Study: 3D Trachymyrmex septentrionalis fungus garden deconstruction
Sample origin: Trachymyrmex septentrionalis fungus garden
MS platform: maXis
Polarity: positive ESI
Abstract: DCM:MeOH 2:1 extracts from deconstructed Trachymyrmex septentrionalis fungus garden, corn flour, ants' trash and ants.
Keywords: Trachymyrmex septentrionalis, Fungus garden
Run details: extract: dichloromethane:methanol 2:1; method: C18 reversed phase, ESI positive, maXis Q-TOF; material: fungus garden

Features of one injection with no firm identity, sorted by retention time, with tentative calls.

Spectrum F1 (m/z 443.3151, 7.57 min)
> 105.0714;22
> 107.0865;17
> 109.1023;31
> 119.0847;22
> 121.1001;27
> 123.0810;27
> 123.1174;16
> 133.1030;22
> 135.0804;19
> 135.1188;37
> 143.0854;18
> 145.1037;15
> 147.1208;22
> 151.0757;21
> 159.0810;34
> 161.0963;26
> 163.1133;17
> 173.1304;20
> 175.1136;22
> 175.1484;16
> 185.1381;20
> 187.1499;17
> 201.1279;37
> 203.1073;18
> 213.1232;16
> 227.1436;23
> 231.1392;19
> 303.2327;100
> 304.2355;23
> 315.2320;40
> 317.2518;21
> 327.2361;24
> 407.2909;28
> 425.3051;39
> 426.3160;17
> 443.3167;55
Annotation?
Best ion formula, uncertain: C28H43O4+.
Peaks: 107.0865 C8H11+; 109.1023 C8H13+; 123.0810 C8H11O+; 123.1174 C9H15+; 135.0804 C9H11O+; 143.0854 C11H11+; 151.0757 C9H11O2+; 159.0810 C11H11O+; 161.0963 C11H13O+; 163.1133 C11H15O+; 175.1484 C13H19+; 187.1499 C14H19+; 201.1279 C14H17O+; 203.1073 C13H15O2+; 227.1436 C16H19O+; 231.1392 C15H19O2+; 303.2327 C20H31O2+; 315.2320 C21H31O2+; 425.3051 C28H41O3+ loss of H2O; 426.3160 C28H42O3+•; 443.3167 C28H43O4+ precursor

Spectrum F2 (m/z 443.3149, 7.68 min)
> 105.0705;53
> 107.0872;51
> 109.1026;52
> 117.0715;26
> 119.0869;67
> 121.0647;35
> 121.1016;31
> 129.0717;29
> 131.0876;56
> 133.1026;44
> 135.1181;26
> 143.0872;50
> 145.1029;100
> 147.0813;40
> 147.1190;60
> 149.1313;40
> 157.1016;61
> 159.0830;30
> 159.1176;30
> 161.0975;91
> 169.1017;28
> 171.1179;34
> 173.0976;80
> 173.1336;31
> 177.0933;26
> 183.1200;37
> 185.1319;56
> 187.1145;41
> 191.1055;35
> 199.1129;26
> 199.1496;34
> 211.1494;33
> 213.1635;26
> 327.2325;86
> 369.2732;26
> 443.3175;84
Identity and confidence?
The ion is C28H43O4+. A better scan would help confirm this.
Peaks: 105.0705 C8H9+; 109.1026 C8H13+; 119.0869 C9H11+; 121.0647 C8H9O+; 121.1016 C9H13+; 133.1026 C10H13+; 135.1181 C10H15+; 147.0813 C10H11O+; 157.1016 C12H13+; 159.1176 C12H15+; 161.0975 C11H13O+; 169.1017 C13H13+; 171.1179 C13H15+; 173.0976 C12H13O+; 173.1336 C13H17+; 185.1319 C14H17+; 199.1129 C14H15O+; 199.1496 C15H19+; 211.1494 C16H19+; 213.1635 C16H21+; 327.2325 C22H31O2+; 443.3175 C28H43O4+ precursor

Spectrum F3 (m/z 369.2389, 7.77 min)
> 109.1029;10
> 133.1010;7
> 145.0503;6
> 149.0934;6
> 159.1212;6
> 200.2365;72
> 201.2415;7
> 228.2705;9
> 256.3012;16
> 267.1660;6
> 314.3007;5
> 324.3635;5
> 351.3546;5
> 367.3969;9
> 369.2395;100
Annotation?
The ion is C22H34NaO3+. This ion alone may not settle the call.

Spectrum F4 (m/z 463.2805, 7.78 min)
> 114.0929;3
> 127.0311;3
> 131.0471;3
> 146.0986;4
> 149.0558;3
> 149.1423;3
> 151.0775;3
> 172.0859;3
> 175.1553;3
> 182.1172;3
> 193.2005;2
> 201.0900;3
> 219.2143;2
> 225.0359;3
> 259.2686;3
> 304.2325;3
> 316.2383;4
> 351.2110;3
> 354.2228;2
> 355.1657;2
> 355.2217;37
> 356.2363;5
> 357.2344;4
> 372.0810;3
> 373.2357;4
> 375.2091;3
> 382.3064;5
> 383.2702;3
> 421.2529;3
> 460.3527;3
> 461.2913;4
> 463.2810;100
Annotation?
Best ion formula, uncertain: C28H40NaO4+.

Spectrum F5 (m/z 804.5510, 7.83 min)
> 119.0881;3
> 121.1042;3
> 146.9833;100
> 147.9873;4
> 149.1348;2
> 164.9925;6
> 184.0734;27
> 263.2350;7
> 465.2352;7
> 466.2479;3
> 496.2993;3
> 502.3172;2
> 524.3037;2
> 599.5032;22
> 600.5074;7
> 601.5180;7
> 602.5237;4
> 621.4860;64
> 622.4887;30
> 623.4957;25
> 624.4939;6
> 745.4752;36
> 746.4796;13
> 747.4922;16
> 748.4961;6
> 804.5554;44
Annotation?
A weak lead: PC 36:4, C44H80NO8P, [M+Na]+.
Peaks: 146.9833 C2H5NaO4P+; 164.9925 C2H7NaO5P+; 263.2350 C16H32NaO+; 747.4922 C41H73NaO8P+ loss of C3H7N; 804.5554 C44H80NNaO8P+ precursor

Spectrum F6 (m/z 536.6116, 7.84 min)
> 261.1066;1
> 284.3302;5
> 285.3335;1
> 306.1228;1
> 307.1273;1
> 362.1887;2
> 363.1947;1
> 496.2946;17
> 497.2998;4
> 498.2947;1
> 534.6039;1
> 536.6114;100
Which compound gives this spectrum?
Best ion formula, uncertain: C37H78N+.

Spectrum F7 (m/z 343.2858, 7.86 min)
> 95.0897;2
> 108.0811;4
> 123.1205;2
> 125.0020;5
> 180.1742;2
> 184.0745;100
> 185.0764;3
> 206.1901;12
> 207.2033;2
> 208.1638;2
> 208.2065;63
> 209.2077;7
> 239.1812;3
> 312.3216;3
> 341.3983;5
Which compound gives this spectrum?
Formula candidates: C21H35N4+ (score 0.13, explains 56%). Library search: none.

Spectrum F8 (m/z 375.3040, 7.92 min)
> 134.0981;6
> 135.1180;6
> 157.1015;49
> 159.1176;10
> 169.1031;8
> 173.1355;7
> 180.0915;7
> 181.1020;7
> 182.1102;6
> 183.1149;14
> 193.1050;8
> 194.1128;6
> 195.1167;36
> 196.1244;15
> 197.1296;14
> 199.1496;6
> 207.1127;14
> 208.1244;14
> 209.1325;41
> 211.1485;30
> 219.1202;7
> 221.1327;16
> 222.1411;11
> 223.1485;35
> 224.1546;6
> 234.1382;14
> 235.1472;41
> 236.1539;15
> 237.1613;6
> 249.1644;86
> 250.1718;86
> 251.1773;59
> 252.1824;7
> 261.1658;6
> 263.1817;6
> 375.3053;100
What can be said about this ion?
Best ion formula, uncertain: C28H39+. May be an in-source fragment.
Peaks: 135.1180 C10H15+; 157.1015 C12H13+; 159.1176 C12H15+; 181.1020 C14H13+; 195.1167 C15H15+; 196.1244 C15H16+•; 199.1496 C15H19+; 208.1244 C16H16+•; 209.1325 C16H17+; 211.1485 C16H19+; 221.1327 C17H17+; 222.1411 C17H18+•; 223.1485 C17H19+; 249.1644 C19H21+; 250.1718 C19H22+•; 261.1658 C20H21+; 263.1817 C20H23+; 375.3053 C28H39+ precursor

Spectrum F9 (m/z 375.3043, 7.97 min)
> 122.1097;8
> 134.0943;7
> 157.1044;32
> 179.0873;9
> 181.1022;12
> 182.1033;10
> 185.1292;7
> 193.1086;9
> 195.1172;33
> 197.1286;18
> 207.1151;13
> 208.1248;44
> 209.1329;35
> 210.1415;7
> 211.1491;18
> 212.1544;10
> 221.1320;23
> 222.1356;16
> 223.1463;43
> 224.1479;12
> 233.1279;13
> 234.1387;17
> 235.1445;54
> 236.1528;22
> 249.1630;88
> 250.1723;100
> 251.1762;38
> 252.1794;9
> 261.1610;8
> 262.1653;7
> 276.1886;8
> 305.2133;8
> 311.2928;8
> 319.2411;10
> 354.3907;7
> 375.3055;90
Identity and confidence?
Best ion formula, uncertain: C28H39+. May be an in-source fragment.
Peaks: 179.0873 C14H11+; 181.1022 C14H13+; 195.1172 C15H15+; 208.1248 C16H16+•; 209.1329 C16H17+; 211.1491 C16H19+; 221.1320 C17H17+; 249.1630 C19H21+; 250.1723 C19H22+•; 319.2411 C24H31+ loss of C4H8; 375.3055 C28H39+ precursor

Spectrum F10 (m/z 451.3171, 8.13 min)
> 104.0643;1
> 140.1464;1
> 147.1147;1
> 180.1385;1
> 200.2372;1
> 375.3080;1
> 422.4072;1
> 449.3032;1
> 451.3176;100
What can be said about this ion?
The ion is C28H44NaO3+. This ion alone may not settle the call.

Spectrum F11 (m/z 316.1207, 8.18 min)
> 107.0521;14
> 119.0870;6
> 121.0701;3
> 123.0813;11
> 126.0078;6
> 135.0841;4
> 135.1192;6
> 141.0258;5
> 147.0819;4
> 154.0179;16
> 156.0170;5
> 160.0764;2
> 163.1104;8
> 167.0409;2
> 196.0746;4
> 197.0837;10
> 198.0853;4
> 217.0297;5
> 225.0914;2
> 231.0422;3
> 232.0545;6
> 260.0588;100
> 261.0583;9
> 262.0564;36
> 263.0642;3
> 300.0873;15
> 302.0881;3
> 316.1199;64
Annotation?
Likely Bumetrizole, Cc1cc(-n2nc3ccc(Cl)cc3n2)c(O)c(C(C)(C)C)c1 (C17H18ClN3O, [M+H]+).
Chance of each structure for C17H18ClN3O [M+H]+: Bumetrizole, Cc1cc(-n2nc3ccc(Cl)cc3n2)c(O)c(C(C)(C)C)c1, p=88%; other, p=12%
Peaks: 119.0870 C9H11+; 123.0813 C8H11O+; 154.0179 C6H5ClN3+ (piece *n1nc2ccc(Cl)cc2n1); 197.0837 C10H14ClN2+; 232.0545 C13H11ClNO+ loss of C4H8N2; 260.0588 C13H11ClN3O+ (piece *c1cc(C)cc(-n2nc3ccc(Cl)cc3n2)c1O); 316.1199 C17H19ClN3O+ precursor

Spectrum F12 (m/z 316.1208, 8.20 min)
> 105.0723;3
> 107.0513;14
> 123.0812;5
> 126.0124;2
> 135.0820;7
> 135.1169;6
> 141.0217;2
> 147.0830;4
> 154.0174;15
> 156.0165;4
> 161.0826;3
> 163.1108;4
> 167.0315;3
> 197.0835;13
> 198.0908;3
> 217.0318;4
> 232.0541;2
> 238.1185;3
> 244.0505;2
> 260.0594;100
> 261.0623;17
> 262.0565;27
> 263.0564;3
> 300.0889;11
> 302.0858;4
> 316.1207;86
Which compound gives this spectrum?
Likely Bumetrizole, Cc1cc(-n2nc3ccc(Cl)cc3n2)c(O)c(C(C)(C)C)c1 (C17H18ClN3O, [M+H]+). Likely class: Azoles.
Chance of each structure for C17H18ClN3O [M+H]+: Bumetrizole, Cc1cc(-n2nc3ccc(Cl)cc3n2)c(O)c(C(C)(C)C)c1, p=88%; other, p=12%
Peaks: 123.0812 C8H11O+; 135.0820 C9H11O+; 135.1169 C10H15+; 154.0174 C6H5ClN3+ (piece *n1nc2ccc(Cl)cc2n1); 197.0835 C10H14ClN2+; 260.0594 C13H11ClN3O+ (piece *c1cc(C)cc(-n2nc3ccc(Cl)cc3n2)c1O); 300.0889 C16H15ClN3O+ loss of CH4; 316.1207 C17H19ClN3O+ precursor

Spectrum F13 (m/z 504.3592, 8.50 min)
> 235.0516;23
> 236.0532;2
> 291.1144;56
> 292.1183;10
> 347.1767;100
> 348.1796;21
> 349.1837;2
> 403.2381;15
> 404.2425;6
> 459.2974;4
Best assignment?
[M+NH4]+ of C30H47O3P; best candidate, uncertain: bis(2,4-ditert-butylphenyl) ethyl phosphite, CCOP(Oc1ccc(C(C)(C)C)cc1C(C)(C)C)Oc1ccc(C(C)(C)C)cc1C(C)(C)C. A better scan would help confirm this.
Chance of each structure for C30H47O3P [M+NH4]+: bis(2,4-ditert-butylphenyl) ethyl phosphite, CCOP(Oc1ccc(C(C)(C)C)cc1C(C)(C)C)Oc1ccc(C(C)(C)C)cc1C(C)(C)C, p=58%; other, p=42%
Peaks: 235.0516 C12H12O3P+; 291.1144 C16H20O3P+; 347.1767 C20H28O3P+

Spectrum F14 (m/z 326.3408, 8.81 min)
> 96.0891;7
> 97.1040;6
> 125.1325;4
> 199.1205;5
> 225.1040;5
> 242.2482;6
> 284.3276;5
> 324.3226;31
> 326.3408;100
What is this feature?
Best ion formula, uncertain: C21H44NO+. A better scan would help confirm this.

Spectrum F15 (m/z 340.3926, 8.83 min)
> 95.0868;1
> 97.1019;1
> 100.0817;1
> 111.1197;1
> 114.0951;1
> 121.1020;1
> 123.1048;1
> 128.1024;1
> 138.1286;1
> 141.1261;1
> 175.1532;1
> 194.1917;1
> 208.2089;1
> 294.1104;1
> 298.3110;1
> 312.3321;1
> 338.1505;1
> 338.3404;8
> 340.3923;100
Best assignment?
Small ions: 138.1286 C9H16N+, 121.1020 C9H13+, 97.1019 C7H13+, 95.0868 C7H11+. No formula scored well. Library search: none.

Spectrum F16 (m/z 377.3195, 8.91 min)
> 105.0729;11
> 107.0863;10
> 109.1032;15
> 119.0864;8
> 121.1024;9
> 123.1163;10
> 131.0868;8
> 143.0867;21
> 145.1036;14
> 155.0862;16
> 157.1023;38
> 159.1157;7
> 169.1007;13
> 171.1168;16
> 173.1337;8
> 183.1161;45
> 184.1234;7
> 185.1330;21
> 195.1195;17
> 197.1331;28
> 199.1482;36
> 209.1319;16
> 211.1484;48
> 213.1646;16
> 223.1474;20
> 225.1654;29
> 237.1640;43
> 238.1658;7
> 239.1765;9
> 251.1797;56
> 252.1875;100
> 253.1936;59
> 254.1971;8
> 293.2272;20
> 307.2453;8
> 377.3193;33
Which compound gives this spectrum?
Best ion formula, uncertain: C28H41+.
Chance of each structure: CC(C)C(C)C=CC(C)C1CC=C2C3=C(CCC21C)C1(C)CCC(O)CC1=CC3 as [M+H-H2O]+, p=8%; CC(C)C(C)C=CC(C)C1CCC2C3=CC=C4C=CCCC4(C)C3=CCC21C as [M+H]+, p=7%; other, p=85%
Peaks: 107.0863 C8H11+; 119.0864 C9H11+; 121.1024 C9H13+; 123.1163 C9H15+; 131.0868 C10H11+; 143.0867 C11H11+; 155.0862 C12H11+; 157.1023 C12H13+; 169.1007 C13H13+; 171.1168 C13H15+; 173.1337 C13H17+; 185.1330 C14H17+; 197.1331 C15H17+; 199.1482 C15H19+; 209.1319 C16H17+; 211.1484 C16H19+; 213.1646 C16H21+; 223.1474 C17H19+; 225.1654 C17H21+; 237.1640 C18H21+; 251.1797 C19H23+; 252.1875 C19H24+•; 293.2272 C22H29+ loss of C6H12; 377.3193 C28H41+ precursor
